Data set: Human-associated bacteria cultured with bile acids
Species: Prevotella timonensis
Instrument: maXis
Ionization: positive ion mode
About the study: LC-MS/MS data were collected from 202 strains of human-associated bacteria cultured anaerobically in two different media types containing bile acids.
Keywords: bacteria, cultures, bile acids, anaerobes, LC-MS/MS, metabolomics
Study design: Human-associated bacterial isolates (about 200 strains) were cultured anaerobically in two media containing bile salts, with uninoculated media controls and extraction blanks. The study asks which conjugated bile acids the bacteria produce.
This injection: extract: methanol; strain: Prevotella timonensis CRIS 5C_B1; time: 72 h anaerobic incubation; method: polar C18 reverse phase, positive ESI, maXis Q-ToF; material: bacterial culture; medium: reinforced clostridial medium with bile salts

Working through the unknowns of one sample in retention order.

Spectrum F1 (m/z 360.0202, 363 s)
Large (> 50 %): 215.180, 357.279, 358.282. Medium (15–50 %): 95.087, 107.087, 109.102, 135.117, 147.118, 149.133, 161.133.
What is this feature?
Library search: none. Formula: undetermined. Fragments with one fitting formula: 149.133 C11H17+, 147.118 C11H15+, 135.117 C10H15+, 109.102 C8H13+.

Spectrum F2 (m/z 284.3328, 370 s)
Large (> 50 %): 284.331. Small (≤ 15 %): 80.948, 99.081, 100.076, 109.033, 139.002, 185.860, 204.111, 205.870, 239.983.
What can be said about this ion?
Tentative composition C19H42N+. A better scan would help confirm this.

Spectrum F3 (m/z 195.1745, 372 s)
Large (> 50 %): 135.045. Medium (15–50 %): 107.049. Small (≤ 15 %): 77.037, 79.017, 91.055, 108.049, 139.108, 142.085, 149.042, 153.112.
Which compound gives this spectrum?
The ion is C13H23O+. A better scan would help confirm this. Some main peaks are unassigned, so the spectrum may be mixed.

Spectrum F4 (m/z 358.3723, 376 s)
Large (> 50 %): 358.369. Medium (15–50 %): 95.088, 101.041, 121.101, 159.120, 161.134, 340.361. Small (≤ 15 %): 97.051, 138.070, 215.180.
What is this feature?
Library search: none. Formula: undetermined. Neutral losses: H2O to 340.361. Fragments with one fitting formula: 121.101 C9H13+.

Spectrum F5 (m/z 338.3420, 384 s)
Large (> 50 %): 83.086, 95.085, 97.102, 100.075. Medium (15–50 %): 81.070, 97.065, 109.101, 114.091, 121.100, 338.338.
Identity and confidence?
Ion C22H44NO+, likely [M+H]+ of C22H43NO; structure open. (p = 0.93).
Peaks: 81.070: C6H9+; 83.086: C6H11+; 95.085: C7H11+; 97.065: C6H9O+; 100.075: C5H10NO+; 109.101: C8H13+; 114.091: C6H12NO+; 338.338: C22H44NO+ (precursor)

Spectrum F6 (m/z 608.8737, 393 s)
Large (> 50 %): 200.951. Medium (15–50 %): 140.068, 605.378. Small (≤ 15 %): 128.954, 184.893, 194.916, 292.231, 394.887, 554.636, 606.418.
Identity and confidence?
Reads as inorganic or metal-containing ion. A better scan would help confirm this. (p = 0.65)

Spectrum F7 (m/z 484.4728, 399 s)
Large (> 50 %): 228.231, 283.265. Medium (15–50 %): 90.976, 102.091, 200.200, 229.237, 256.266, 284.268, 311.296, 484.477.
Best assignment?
The ion is C30H62NO3+. A better scan would help confirm this.

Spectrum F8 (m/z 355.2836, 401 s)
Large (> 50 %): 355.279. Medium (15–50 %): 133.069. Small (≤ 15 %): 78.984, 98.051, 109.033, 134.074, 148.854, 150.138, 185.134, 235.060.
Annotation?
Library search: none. Formula: undetermined.
